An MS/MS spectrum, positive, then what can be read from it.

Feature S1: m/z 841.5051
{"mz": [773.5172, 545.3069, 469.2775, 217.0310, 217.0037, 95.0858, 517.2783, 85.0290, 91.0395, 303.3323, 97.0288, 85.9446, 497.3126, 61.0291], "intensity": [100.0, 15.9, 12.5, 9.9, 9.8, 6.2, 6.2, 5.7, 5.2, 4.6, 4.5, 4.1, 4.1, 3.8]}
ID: By mass alone: 95.0858 C7H11+, 91.0395 C3H7O3+, 85.0290 C4H5O2+. RT = 12.2 min

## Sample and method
Source given for the study: environmental samples
Mass spectrometer: Q Exactive HF
Preparation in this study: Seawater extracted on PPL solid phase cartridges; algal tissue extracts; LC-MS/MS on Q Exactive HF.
Material: algal tissue extract
Setting: kelp forest site 1
Project: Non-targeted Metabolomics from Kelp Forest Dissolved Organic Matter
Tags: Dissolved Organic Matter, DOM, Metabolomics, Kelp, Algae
